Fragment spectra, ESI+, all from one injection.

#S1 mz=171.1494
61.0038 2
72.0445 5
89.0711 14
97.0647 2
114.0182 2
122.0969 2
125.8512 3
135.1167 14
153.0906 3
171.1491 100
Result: Fragments with one fitting formula: 97.0647 C6H9O+, 89.0711 C3H9N2O+, 72.0445 C3H6NO+. Eluted at 160 s.

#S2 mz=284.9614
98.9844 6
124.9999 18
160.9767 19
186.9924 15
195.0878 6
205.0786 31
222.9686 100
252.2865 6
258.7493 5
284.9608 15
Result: Likely Tris(2-chloroethyl) phosphate, O=P(OCCCl)(OCCCl)OCCCl (C6H12Cl3O4P, [M+H]+). Likely class: Organic phosphoric acids and derivatives. A better scan would help confirm this. Confidence 0.87. Eluted at 265 s.
Candidates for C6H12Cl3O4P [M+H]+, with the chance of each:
  Tris(2-chloroethyl) phosphate, O=P(OCCCl)(OCCCl)OCCCl (0.87)
  something else (0.13)

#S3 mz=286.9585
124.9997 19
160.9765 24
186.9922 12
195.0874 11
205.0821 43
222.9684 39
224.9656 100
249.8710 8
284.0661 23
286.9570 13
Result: Best ion formula, uncertain: C6H13Cl3O4P+. What was isolated is the M+2 isotope of that ion. Eluted at 243 s.

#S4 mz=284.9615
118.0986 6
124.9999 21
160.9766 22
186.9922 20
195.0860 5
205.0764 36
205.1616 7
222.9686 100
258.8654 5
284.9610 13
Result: Tentatively Tris(2-chloroethyl) phosphate, O=P(OCCCl)(OCCCl)OCCCl (C6H12Cl3O4P, [M+H]+). A better scan would help confirm this. Confidence 0.54. Eluted at 199 s.
Candidates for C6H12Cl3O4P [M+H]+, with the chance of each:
  Tris(2-chloroethyl) phosphate, O=P(OCCCl)(OCCCl)OCCCl (0.54)
  something else (0.46)

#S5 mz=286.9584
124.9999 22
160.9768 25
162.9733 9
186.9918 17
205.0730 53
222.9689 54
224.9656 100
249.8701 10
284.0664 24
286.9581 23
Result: Best ion formula, uncertain: C6H13Cl3O4P+. What was isolated is the M+2 isotope of that ion. Eluted at 214 s.

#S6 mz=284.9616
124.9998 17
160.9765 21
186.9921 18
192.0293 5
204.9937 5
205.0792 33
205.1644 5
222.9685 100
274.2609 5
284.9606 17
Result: Likely Tris(2-chloroethyl) phosphate, O=P(OCCCl)(OCCCl)OCCCl (C6H12Cl3O4P, [M+H]+). Likely class: Organic phosphoric acids and derivatives. A better scan would help confirm this. Confidence 0.87. Eluted at 97 s.
Candidates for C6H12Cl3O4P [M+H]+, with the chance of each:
  Tris(2-chloroethyl) phosphate, O=P(OCCCl)(OCCCl)OCCCl (0.87)
  something else (0.13)

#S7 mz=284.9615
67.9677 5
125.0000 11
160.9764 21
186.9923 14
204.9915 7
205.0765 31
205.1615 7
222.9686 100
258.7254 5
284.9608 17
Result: Likely Tris(2-chloroethyl) phosphate, O=P(OCCCl)(OCCCl)OCCCl (C6H12Cl3O4P, [M+H]+). Likely class: Organic phosphoric acids and derivatives. A better scan would help confirm this. Confidence 0.87. Eluted at 162 s.
Candidates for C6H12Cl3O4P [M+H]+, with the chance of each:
  Tris(2-chloroethyl) phosphate, O=P(OCCCl)(OCCCl)OCCCl (0.87)
  something else (0.13)

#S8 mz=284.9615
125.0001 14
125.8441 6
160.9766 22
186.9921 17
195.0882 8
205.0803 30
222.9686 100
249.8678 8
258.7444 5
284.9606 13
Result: Tentatively Tris(2-chloroethyl) phosphate, O=P(OCCCl)(OCCCl)OCCCl (C6H12Cl3O4P, [M+H]+). A better scan would help confirm this. Confidence 0.54. Eluted at 240 s.
Candidates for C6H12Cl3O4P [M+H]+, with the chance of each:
  Tris(2-chloroethyl) phosphate, O=P(OCCCl)(OCCCl)OCCCl (0.54)
  something else (0.46)

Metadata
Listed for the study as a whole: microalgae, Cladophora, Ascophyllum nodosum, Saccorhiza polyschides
Acquired on: LTQ Orbitrap
This injection: strain: CCAP 931-6; extract: ethyl acetate; material: microalgal culture extract
Title: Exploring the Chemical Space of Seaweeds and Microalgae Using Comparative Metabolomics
